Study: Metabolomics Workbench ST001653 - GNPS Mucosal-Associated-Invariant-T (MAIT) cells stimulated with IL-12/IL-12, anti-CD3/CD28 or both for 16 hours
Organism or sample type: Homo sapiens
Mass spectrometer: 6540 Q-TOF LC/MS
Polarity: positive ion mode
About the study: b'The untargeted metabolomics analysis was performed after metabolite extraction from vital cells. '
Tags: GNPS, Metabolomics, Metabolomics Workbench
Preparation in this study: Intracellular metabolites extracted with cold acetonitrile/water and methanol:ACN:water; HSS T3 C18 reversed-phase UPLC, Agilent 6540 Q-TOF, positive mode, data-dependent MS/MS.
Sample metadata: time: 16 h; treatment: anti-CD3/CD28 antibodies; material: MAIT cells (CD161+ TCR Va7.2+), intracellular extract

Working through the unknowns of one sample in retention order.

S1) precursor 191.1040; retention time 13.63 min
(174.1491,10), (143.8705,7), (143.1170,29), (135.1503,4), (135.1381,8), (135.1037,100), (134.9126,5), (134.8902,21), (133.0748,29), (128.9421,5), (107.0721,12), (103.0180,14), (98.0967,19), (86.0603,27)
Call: Best ion formula, uncertain: C10H16NaO2+. A better scan would help confirm this. Much of the strong signal is not assigned to this ion.

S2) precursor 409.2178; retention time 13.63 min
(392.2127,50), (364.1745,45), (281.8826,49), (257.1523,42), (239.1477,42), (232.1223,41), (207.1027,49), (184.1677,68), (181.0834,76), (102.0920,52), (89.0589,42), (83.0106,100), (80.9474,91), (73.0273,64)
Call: Low-mass fragments fit 102.0920 C5H12NO+, 89.0589 C4H9O2+.

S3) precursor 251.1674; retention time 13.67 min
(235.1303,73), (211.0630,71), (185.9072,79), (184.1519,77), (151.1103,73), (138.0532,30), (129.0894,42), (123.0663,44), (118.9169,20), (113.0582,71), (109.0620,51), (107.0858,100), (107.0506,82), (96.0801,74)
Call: No confident match or formula.

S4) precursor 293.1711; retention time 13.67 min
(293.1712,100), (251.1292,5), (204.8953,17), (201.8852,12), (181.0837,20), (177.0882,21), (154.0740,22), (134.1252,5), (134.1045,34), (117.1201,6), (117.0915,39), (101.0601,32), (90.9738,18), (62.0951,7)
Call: Low-mass fragments fit 117.0915 C6H13O2+, 101.0601 C5H9O2+.

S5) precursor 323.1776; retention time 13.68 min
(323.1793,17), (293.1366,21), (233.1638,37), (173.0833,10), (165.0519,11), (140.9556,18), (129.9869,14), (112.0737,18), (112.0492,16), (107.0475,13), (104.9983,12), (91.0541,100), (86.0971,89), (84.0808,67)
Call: Low-mass fragments fit 91.0541 C7H7+, 86.0971 C5H12N+, 84.0808 C5H10N+.

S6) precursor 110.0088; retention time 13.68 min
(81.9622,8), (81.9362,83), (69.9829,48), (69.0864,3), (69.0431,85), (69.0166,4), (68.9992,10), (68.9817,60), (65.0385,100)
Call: Likely inorganic or metal-containing ion. A better scan would help confirm this.

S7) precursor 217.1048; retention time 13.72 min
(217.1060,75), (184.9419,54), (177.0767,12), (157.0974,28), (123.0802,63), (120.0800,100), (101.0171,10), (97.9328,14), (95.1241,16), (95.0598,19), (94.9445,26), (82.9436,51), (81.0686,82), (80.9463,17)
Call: Low-mass fragments fit 120.0800 C8H10N+, 95.0598 C5H7N2+.

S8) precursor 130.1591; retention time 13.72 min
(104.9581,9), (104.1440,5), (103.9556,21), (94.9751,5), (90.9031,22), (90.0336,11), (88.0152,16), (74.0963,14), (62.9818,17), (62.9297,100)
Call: Best ion formula, uncertain: C8H20N+. Much of the strong signal is not assigned to this ion.

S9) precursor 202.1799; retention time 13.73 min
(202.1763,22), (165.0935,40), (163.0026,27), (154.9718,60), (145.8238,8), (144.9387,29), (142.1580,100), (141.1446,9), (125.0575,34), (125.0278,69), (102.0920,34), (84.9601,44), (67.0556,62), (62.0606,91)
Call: Best ion formula, uncertain: C11H24NO2+.

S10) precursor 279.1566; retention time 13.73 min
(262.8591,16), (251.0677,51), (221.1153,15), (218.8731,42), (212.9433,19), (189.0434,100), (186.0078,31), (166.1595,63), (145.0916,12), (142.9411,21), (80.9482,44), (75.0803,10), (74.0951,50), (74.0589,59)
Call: Low-mass fragments fit 75.0803 C4H11O+.

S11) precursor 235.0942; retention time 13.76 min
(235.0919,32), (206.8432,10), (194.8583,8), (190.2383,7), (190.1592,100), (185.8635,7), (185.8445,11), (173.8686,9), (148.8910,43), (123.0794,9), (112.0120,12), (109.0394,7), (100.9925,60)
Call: Composition C11H16NaO4+; not identified further. This ion alone may not settle the call. Much of the strong signal is not assigned to this ion.

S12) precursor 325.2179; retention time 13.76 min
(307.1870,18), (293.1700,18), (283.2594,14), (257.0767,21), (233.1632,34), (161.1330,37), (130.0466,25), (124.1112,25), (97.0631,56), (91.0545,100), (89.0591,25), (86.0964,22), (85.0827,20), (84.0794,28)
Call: Low-mass fragments fit 161.1330 C12H17+, 124.1112 C8H14N+, 91.0545 C7H7+, 89.0591 C4H9O2+, 86.0964 C5H12N+.

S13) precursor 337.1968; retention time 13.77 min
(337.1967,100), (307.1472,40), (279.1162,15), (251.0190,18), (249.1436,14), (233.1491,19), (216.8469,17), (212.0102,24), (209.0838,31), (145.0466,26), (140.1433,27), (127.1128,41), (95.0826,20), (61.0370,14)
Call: Low-mass fragments fit 140.1433 C9H18N+.

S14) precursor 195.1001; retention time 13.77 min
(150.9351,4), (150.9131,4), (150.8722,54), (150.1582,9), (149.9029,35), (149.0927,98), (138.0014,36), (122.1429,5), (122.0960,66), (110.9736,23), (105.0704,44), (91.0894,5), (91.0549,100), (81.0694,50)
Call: Best ion formula, uncertain: C11H15O3+. A better scan would help confirm this.

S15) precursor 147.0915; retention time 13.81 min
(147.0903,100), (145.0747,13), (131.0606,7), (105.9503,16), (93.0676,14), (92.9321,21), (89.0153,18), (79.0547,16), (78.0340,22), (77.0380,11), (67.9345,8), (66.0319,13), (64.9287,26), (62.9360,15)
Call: C9H11N2+; most likely C9H10N2 as [M+H]+. No structure assigned.

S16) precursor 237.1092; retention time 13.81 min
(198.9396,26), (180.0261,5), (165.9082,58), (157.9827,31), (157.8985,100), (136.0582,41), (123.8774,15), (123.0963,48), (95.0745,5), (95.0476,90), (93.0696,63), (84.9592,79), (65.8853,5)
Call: Best ion formula, uncertain: C11H18NaO4+. A better scan would help confirm this. Much of the strong signal is not assigned to this ion.

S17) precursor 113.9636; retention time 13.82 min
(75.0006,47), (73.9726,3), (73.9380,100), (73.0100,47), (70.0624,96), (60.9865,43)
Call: Likely inorganic or metal-containing ion. A better scan would help confirm this.

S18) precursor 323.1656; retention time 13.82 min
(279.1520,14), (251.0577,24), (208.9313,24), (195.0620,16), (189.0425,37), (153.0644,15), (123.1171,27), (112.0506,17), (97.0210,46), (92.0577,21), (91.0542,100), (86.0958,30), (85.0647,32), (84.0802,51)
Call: Low-mass fragments fit 123.1171 C9H15+, 91.0542 C7H7+, 86.0958 C5H12N+, 84.0802 C5H10N+.

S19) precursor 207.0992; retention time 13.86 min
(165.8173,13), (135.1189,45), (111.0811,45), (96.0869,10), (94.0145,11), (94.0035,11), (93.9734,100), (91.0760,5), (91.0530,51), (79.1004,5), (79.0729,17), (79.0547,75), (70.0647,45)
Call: Low-mass fragments fit 111.0811 C7H11O+, 91.0760 C4H11O2+, 79.0547 C6H7+, 70.0647 C4H8N+.

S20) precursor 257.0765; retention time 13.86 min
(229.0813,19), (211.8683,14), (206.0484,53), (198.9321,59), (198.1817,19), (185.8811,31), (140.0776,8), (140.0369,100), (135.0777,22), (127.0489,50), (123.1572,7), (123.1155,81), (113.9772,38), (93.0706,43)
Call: Precursor loses CO to 229.0813.

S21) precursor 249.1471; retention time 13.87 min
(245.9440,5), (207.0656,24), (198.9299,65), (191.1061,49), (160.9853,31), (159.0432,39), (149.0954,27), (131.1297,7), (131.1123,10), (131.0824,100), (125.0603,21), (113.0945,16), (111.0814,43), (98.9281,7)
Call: Low-mass fragments fit 131.1297 C5H15N4+, 125.0603 C7H9O2+, 111.0814 C7H11O+.

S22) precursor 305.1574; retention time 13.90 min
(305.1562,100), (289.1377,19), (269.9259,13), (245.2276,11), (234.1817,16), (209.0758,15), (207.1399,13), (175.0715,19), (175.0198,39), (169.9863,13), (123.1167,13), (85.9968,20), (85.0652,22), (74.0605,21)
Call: Low-mass fragments fit 123.1167 C9H15+, 85.0652 C5H9O+, 74.0605 C3H8NO+.

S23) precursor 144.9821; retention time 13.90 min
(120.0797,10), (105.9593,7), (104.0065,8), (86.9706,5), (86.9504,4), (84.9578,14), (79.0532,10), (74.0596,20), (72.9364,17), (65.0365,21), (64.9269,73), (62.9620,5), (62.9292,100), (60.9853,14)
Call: Likely inorganic or metal-containing ion.

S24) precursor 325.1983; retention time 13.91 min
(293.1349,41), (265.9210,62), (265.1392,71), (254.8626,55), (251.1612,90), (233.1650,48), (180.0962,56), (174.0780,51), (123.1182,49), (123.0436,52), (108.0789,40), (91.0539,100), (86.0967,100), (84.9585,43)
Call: Low-mass fragments fit 91.0539 C7H7+, 86.0967 C5H12N+.

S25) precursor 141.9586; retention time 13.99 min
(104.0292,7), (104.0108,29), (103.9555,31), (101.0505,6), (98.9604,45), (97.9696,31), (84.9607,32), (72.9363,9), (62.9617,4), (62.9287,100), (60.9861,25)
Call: Likely inorganic or metal-containing ion.

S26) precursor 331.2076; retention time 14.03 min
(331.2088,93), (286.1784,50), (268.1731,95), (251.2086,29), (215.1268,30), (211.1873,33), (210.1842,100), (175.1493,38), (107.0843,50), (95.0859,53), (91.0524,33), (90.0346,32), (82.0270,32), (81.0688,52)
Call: Low-mass fragments fit 95.0859 C7H11+, 90.0346 C6H4N+.

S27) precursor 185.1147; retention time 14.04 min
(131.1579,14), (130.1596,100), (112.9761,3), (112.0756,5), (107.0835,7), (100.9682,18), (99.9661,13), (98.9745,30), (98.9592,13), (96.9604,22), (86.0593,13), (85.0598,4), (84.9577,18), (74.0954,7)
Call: Unknown.

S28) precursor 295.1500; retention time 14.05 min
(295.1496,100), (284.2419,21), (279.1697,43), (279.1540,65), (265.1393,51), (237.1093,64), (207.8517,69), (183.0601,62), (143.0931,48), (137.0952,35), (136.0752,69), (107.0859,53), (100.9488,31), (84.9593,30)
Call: Precursor loses CH2O to 265.1393. Low-mass fragments fit 107.0859 C8H11+.

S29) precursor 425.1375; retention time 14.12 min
(292.0610,41) [C17H10NO4+ (loss of C2H15NO3S)], (251.1253,22) [C9H19N2O6+ (loss of C10H6OS)], (220.0417,63) [C11H10NO2S+], (217.0652,45), (202.0311,26) [C11H8NOS+], (175.0830,24), (161.0444,22), (160.0419,100) [C6H10NO2S+], (133.0636,22), (116.0700,37) [C5H10NO2+], (91.0561,57), (90.9778,32), (83.0151,27), (70.0652,32) [C4H8N+]
Call: Best ion formula, uncertain: C19H25N2O7S+.
Possible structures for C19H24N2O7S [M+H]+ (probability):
  Furbucillin, CC(C)CC(OC(=O)c1ccco1)C(=O)NC1C(=O)N2C1SC(C)(C)C2C(=O)O (0.38)
  CC1(C)SC(C(NC(=O)Cc2ccccc2)C(=O)OCC(=O)CO)NC1C(=O)O (0.12)
  something else (0.50)
